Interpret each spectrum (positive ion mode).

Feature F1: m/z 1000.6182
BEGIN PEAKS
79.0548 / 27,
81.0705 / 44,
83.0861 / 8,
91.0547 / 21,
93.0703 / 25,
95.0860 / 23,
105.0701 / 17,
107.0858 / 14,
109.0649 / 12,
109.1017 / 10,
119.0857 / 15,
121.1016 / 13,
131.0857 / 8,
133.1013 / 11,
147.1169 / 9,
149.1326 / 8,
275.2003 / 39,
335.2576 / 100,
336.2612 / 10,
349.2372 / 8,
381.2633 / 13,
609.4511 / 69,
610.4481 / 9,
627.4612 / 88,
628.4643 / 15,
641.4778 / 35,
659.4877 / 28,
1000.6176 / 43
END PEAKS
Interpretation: Small ions: 95.0860 C7H11+, 93.0703 C7H9+, 91.0547 C7H7+, 81.0705 C6H9+, 79.0548 C6H7+. Possible markers: 91.0547 (benzyl or tropylium). No formula scored well. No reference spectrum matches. It comes off at 13.8 min.

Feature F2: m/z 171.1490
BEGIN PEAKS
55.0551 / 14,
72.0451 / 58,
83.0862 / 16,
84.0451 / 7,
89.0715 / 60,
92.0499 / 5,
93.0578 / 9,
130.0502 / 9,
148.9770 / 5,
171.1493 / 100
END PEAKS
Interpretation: Likely formula C9H18N2O ([M+H]+, ion C9H19N2O+). Confidence 0.88. It comes off at 13.6 min.
Chance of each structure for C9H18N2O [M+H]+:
  3-Cyclohexyl-1,1-dimethylurea, CN(C)C(=O)NC1CCCCC1: 27%
  something else: 73%

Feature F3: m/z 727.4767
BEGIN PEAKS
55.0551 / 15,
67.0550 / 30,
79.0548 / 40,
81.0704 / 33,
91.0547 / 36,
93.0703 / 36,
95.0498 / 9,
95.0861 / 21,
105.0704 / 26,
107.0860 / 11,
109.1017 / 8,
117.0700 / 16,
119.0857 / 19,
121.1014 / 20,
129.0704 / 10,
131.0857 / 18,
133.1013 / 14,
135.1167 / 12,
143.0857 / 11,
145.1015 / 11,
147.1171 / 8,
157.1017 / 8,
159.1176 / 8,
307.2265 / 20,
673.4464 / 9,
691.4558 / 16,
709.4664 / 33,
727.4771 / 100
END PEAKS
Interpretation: Mass differences fit 3 H2O to 673.4464. Small ions: 105.0704 C8H9+, 93.0703 C7H9+, 91.0547 C7H7+, 81.0704 C6H9+, 79.0548 C6H7+. Possible markers: 91.0547 (benzyl or tropylium). Formula candidates: C43H67O9+, score 0.80. Top candidate: [M+H]+ of C43H66O9. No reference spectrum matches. It comes off at 13.6 min.

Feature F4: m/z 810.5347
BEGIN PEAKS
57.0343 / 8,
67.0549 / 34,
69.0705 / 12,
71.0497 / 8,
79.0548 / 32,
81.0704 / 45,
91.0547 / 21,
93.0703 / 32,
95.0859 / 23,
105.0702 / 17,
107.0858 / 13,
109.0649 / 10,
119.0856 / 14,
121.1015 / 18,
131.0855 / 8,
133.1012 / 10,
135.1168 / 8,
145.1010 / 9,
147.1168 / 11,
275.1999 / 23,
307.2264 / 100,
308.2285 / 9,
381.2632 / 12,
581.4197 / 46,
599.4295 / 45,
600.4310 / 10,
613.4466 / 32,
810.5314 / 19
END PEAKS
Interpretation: Tentative composition C44H76NO12+. Confidence 0.59. It comes off at 13.9 min.

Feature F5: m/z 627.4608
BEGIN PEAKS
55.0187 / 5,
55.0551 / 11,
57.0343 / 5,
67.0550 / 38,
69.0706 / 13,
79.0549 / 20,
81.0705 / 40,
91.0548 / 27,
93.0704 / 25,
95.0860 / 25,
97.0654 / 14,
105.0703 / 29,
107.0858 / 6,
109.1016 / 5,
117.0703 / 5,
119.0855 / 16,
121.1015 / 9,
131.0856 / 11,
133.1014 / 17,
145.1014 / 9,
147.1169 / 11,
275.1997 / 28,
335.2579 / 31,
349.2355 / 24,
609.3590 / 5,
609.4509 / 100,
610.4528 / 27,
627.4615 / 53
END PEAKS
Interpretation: Assigned ions: 609.4509 C39H61O5+, 81.0705 C6H9+. Tentative composition C39H63O6+. Confidence 0.76. It comes off at 13.7 min.

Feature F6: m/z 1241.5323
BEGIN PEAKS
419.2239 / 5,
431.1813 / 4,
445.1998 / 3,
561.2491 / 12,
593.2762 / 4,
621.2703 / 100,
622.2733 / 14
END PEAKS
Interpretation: Tentative composition C72H73N8O12+. Much of the strong signal is not assigned to this ion. It comes off at 13.7 min.

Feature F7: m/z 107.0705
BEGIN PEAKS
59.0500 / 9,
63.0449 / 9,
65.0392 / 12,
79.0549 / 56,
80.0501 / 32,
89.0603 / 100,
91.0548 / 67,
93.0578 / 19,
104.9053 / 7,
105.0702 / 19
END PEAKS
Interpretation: Mass differences fit H2O to 89.0603. Likely Diethylene glycol, OCCOCCO (C4H10O3, [M+H]+). It comes off at 13.7 min.

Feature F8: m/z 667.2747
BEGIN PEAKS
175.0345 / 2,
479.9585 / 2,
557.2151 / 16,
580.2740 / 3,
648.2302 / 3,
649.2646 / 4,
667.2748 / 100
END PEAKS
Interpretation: Likely formula C37H38N4O8 ([M+H]+, ion C37H39N4O8+). Likely class: Tetrapyrroles and derivatives. This scan alone may not settle the call. Confidence 0.70. It comes off at 13.8 min.

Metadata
Run type: pooled QC
Project: MetaboLights MTBLS1550 - GNPS Metabolomics analysis identifies metabolites associated with systemic acquired resistance in Arabidopsis
Tags: GNPS Metabolomics MetaboLights
Accession: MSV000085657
